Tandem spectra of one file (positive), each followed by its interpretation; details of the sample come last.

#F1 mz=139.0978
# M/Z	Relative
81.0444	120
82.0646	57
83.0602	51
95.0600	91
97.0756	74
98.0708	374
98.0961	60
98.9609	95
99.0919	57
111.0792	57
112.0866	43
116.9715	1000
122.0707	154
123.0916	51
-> Composition C6H11N4+; not identified further. Some main peaks are unassigned, so the spectrum may be mixed. Retention time: 974 s.

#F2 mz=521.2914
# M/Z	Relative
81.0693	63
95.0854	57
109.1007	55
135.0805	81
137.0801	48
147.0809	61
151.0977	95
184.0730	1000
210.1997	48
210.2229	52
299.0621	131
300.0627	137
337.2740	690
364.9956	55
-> By mass alone: 151.0977 C7H11N4+, 135.0805 C9H11O+, 109.1007 C8H13+, 95.0854 C7H11+, 81.0693 C6H9+. Retention time: 974 s.

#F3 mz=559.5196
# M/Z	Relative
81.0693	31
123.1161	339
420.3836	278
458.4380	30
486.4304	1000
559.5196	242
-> Tentative composition C34H68N2NaO2+. This ion alone may not settle the call. Retention time: 974 s.

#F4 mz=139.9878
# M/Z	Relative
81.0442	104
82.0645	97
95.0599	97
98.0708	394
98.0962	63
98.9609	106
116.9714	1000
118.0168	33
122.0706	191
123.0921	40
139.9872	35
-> No annotation. Retention time: 976 s.

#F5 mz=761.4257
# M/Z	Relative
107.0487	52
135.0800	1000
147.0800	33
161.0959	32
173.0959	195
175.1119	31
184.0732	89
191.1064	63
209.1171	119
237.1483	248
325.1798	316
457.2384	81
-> By mass alone: 135.0800 C9H11O+, 107.0487 C7H7O+. Retention time: 979 s.

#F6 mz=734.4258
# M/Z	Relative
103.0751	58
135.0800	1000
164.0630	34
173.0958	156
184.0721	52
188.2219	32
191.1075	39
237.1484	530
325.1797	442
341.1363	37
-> By mass alone: 135.0800 C9H11O+, 103.0751 C5H11O2+. Retention time: 981 s.

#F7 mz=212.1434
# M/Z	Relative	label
92.0490	119	C6H6N+
93.0569	58
120.0803	774	C8H10N+ (loss of C7H8)
134.0959	47	C9H12N+ (loss of C6H6)
135.1040	178	C9H13N+•
153.0698	35	C12H9+ (loss of C3H9N)
169.0882	192	C12H11N+•
170.0961	457	C12H12N+ (loss of C3H6)
212.1432	1000	precursor
-> Tentatively N-phenyl-4-propan-2-ylaniline, CC(C)c1ccc(Nc2ccccc2)cc1 (C15H17N, [M+H]+). Likely class: Benzene and substituted derivatives. Estimated probability 0.69. Retention time: 982 s.
Possible structures for C15H17N [M+H]+ (probability): N-phenyl-4-propan-2-ylaniline, CC(C)c1ccc(Nc2ccccc2)cc1 69%; something else 31%

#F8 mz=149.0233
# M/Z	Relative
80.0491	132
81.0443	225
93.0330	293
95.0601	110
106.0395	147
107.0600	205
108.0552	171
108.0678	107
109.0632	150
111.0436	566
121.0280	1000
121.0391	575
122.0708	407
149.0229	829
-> Composition C8H5O3+; not identified further. Some main peaks are unassigned, so the spectrum may be mixed. Retention time: 982 s.

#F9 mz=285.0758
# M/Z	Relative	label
233.8980	38
242.0570	126	C14H10O4+•
267.0650	103	C16H11O4+ (loss of H2O)
270.0522	171	C15H10O5+•
285.0756	1000	precursor
-> Tentatively Acacetin, COc1ccc(-c2cc(=O)c3c(O)cc(O)cc3o2)cc1 or a related isomer (C16H12O5, [M+H]+). Estimated probability 0.54. Retention time: 983 s.
Possible structures for C16H12O5 [M+H]+ (probability): Acacetin, COc1ccc(-c2cc(=O)c3c(O)cc(O)cc3o2)cc1 21%; Genkwanin, COc1cc(O)c2c(=O)cc(-c3ccc(O)cc3)oc2c1 8%; something else 71%

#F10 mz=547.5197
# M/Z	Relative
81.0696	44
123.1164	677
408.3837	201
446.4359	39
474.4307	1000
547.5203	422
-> Likely formula C35H66N2O2 ([M+H]+, ion C35H67N2O2+). Retention time: 983 s.

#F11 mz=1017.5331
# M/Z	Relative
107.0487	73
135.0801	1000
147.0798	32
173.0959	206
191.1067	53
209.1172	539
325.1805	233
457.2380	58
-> By mass alone: 135.0801 C9H11O+, 107.0487 C7H7O+. Retention time: 985 s.

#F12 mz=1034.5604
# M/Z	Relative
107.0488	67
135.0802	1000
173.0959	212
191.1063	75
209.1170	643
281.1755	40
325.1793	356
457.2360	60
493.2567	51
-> By mass alone: 135.0802 C9H11O+, 107.0488 C7H7O+. Retention time: 985 s.

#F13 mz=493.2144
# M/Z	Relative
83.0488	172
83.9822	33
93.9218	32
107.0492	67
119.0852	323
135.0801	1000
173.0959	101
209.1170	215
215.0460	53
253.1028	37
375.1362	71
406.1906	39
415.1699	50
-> By mass alone: 135.0801 C9H11O+, 119.0852 C9H11+, 107.0492 C7H7O+, 83.0488 C5H7O+. Retention time: 985 s.

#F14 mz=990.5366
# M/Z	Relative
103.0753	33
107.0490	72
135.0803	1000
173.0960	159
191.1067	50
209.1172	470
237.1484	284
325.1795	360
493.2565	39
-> By mass alone: 135.0803 C9H11O+, 107.0490 C7H7O+. Retention time: 986 s.

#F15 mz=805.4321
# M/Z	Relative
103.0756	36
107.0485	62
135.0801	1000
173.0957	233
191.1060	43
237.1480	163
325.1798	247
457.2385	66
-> By mass alone: 135.0801 C9H11O+, 107.0485 C7H7O+. Retention time: 987 s.

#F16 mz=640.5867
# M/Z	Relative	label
255.2314	184	C16H31O2+
283.2630	1000	C18H35O2+
311.2942	200	C20H39O2+
-> Tentative composition C39H78NO5+. Retention time: 989 s.

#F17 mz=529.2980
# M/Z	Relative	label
90.8947	45
172.8354	45
292.3082	45
353.2657	234	C19H38NaO4+
395.2766	80	C21H40NaO5+
529.2990	1000	precursor
-> Likely formula C25H46O10 ([M+Na]+, ion C25H46NaO10+). A better scan would help confirm this. Estimated probability 0.92. Retention time: 995 s.

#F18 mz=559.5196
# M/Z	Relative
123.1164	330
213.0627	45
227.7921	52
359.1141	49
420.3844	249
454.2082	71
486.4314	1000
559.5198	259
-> Tentative composition C34H68N2NaO2+. This ion alone may not settle the call. Retention time: 998 s.

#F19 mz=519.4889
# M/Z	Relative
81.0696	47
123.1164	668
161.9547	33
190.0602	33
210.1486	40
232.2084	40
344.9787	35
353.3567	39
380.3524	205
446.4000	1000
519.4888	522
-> Likely formula C33H62N2O2 ([M+H]+, ion C33H63N2O2+). Retention time: 1007 s.

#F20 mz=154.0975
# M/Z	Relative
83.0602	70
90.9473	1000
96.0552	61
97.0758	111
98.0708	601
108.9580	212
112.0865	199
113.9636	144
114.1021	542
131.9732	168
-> Tentative composition C7H12N3O+. Some main peaks are unassigned, so the spectrum may be mixed. Retention time: 1010 s.

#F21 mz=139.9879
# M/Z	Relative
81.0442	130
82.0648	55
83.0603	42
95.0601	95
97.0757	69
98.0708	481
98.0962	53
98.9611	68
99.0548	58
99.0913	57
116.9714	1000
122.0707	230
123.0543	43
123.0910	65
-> Unknown. Retention time: 1013 s.

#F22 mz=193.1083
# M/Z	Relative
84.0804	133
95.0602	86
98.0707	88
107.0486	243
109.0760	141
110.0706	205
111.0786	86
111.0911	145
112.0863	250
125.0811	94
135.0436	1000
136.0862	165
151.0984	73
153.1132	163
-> By mass alone: 153.1132 C7H13N4+, 136.0862 C7H10N3+, 112.0863 C5H10N3+, 111.0911 C6H11N2+, 110.0706 C5H8N3+, 109.0760 C6H9N2+, 98.0707 C4H8N3+, 95.0602 C5H7N2+, 84.0804 C5H10N+. Often a marker: 110.0706 (histidine immonium); isomers are possible. Retention time: 1015 s.

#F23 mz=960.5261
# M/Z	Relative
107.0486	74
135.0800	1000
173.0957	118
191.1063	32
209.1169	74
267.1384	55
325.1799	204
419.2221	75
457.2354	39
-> By mass alone: 135.0800 C9H11O+, 107.0486 C7H7O+. Retention time: 1017 s.

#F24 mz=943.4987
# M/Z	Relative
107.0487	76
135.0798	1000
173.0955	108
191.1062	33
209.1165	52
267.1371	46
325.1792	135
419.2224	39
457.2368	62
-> By mass alone: 135.0798 C9H11O+, 107.0487 C7H7O+. Retention time: 1018 s.

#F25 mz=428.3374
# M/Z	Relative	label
81.0696	681	C6H9+
84.9109	392
95.0851	827	C7H11+
109.1010	565	C8H13+
131.9203	502
133.1007	410	C10H13+
228.2884	370
301.2872	630	C22H37+
319.2994	1000	C22H39O+
380.3024	445
-> Tentative composition C24H46NO5+. Estimated probability 0.81. Retention time: 1018 s.

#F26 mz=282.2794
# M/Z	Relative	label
81.0695	464	C6H9+
83.0851	1000	C6H11+
93.0696	430	C7H9+
95.0851	578	C7H11+
97.0644	377	C6H9O+
97.1007	970	C7H13+
100.0753	391	C5H10NO+
107.0852	429	C8H11+
109.1008	298	C8H13+
111.0799	350	C7H11O+
114.0909	344	C6H12NO+
121.1008	490	C9H13+
135.1164	456	C10H15+
149.1320	268	C11H17+
-> A weak lead: FA 18:1 amide, C18H35NO, [M+H]+. Estimated probability 0.51. Retention time: 1018 s.

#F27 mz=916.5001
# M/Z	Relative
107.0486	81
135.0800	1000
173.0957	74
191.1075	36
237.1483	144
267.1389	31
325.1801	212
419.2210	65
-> By mass alone: 135.0800 C9H11O+, 107.0486 C7H7O+. Retention time: 1018 s.

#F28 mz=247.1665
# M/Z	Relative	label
83.0600	64	C4H7N2+
107.0600	31
124.0865	1000	C6H10N3+
136.0861	32
148.0868	125	C8H10N3+ (loss of C4H9N3)
165.1139	55	C8H13N4+ (loss of C4H6N2)
184.8694	36
228.8635	37
-> Tentative composition C12H19N6+. Estimated probability 0.74. Retention time: 1022 s.

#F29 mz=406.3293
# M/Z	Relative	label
173.5096	121
360.3237	1000	C22H43NNaO+ (loss of CH2O2)
406.3286	134	precursor
-> Tentative composition C23H45NNaO3+. A better scan would help confirm this. Estimated probability 0.73. Retention time: 1022 s.

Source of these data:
Organism: Sorghum bicolor
Instrument: Orbitrap Fusion
Study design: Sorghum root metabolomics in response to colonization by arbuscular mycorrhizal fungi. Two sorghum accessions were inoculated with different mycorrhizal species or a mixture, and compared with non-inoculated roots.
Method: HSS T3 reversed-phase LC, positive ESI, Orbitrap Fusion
Material: root
Strain: accession PI29
Project: Sorghum Root Metabolomics
Accession: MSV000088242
